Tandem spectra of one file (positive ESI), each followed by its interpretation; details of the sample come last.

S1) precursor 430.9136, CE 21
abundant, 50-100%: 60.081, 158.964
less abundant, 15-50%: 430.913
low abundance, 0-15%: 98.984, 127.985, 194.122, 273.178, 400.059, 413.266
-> Reads as inorganic or metal-containing ion. The spectrum may be mixed. Elutes at 5.8 min.

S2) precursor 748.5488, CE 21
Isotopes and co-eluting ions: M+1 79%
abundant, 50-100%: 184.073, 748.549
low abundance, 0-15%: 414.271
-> A weak lead: PC 32:1;O, C40H78NO9P, [M+H]+. Elutes at 5.8 min.

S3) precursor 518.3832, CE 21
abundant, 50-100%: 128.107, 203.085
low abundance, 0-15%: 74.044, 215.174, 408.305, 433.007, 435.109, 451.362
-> Tentative composition C31H52NO5+. A better scan would help confirm this. Elutes at 5.8 min.

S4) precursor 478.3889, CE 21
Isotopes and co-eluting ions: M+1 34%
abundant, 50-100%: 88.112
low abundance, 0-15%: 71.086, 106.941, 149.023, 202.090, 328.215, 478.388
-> Fragment formulas: 88.112 C5H14N+, 71.086 C5H11+. Tentative composition C29H52NO4+. Elutes at 5.8 min.

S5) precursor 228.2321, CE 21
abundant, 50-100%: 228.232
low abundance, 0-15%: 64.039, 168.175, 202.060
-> C14H30NO+; most likely C14H29NO as [M+H]+. No structure assigned. Elutes at 5.9 min.

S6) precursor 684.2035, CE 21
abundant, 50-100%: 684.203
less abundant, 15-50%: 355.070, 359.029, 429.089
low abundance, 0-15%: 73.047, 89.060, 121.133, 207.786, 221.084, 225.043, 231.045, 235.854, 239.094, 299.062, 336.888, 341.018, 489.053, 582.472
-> Reads as siloxane background ion. Elutes at 5.9 min.

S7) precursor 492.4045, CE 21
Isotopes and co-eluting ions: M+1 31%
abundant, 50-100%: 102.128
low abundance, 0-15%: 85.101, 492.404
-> Tentative composition C30H54NO4+. A better scan would help confirm this. Elutes at 5.9 min.

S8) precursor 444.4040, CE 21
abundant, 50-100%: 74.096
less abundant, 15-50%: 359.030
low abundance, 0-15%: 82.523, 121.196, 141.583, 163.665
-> Reads as siloxane background ion. A better scan would help confirm this. Elutes at 5.9 min.

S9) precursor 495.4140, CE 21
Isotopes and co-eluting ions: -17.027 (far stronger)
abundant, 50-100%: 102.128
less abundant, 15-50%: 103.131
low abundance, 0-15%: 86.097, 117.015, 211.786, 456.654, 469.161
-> Tentative composition C29H55N2O4+. Another ion of the same compound would help confirm this. Elutes at 5.9 min.

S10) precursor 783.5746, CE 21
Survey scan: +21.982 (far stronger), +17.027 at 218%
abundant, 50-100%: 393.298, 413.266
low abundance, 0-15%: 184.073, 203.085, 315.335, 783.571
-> Assigned ions: 413.266 C24H38NaO4+, 393.298 C22H42NaO4+, 203.085 C16H11+. C46H80NaO8+; most likely C46H80O8 as [M+Na]+. No structure assigned. Elutes at 5.9 min.

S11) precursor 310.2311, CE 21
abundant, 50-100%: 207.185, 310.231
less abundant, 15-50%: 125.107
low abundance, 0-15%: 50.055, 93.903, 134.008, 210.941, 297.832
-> Peaks explained: 207.185 C13H23N2+, 125.107 C7H13N2+. Tentative composition C17H32N3S+. Elutes at 5.9 min.
Ranked candidates for C17H31N3S [M+H]+: 0.20 N,N'-dicyclohexylthiomorpholine-4-carboximidamide, C1CCC(N=C(NC2CCCCC2)N2CCSCC2)CC1; 0.80 none of these

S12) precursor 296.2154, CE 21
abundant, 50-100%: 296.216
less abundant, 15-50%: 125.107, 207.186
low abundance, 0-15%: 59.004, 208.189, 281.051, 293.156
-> Tentative formulas, best first: C16H30N3S+ (score 0.81, explains 68%). If C16H30N3S+: fragment formulas: 207.186 C13H23N2+, 125.107 C7H13N2+. Elutes at 5.9 min.

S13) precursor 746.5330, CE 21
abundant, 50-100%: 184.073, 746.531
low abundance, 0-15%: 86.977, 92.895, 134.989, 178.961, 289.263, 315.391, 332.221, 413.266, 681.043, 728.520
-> Assigned ions: 413.266 C19H42O7P+, 184.073 C5H15NO4P+. Likely the lipid PC 32:2;O (C40H76NO9P, [M+H]+). Elutes at 6.0 min.

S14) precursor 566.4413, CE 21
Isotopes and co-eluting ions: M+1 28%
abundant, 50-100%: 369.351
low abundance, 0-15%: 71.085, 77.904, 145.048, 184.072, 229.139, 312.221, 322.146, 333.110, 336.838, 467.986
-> Tentative composition C33H60NO6+. Elutes at 6.0 min.
Ranked candidates for C33H56O6 [M+NH4]+: 0.20 cholesteryl galactoside, CC(C)CCCC(C)C1CCC2C3CC=C4CC(OC5OC(CO)C(O)C(O)C5O)CCC4(C)C3CCC12C; 0.80 none of these

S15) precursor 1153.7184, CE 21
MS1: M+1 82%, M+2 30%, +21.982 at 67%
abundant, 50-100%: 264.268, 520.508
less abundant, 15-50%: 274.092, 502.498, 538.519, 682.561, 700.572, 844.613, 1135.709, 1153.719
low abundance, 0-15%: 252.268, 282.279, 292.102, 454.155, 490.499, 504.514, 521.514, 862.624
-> Neutral losses: H2O to 1135.709. Main product ions: 1135.709 C57H103N2O20+, 700.572 C40H78NO8+, 682.561 C40H76NO7+, 264.268 C18H34N+. Tentatively GM3 d18:1/16:0, CCCCCCCCCCCCCC=CC(O)C(COC1OC(CO)C(OC2OC(CO)C(O)C(OC3(C(=O)O)CC(O)C(NC(C)=O)C(C(O)C(O)CO)O3)C2O)C(O)C1O)NC(=O)CCCCCCCCCCCCCCC or a related isomer (C57H104N2O21, [M+H]+). Elutes at 6.0 min.
Ranked candidates for C57H104N2O21 [M+H]+: 0.57 GM3 d18:1/16:0, CCCCCCCCCCCCCC=CC(O)C(COC1OC(CO)C(OC2OC(CO)C(O)C(OC3(C(=O)O)CC(O)C(NC(C)=O)C(C(O)C(O)CO)O3)C2O)C(O)C1O)NC(=O)CCCCCCCCCCCCCCC; 0.43 none of these

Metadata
Species: Homo sapiens; human cytomegalovirus
Mass spectrometer: Thermo Orbitrap Exploris 240
Study design: Human foreskin fibroblasts infected with HCMV were treated with the viral DNA synthesis inhibitor phosphonoacetic acid or water vehicle. The study tests whether late viral gene expression is required for the increase in phosphatidylcholine lipids seen in infection.
Time: 72 hours post infection
Treatment: HCMV infection with vehicle (water)
Method: positive mode, reversed phase C18
Material: cultured primary fibroblast cells
Strain: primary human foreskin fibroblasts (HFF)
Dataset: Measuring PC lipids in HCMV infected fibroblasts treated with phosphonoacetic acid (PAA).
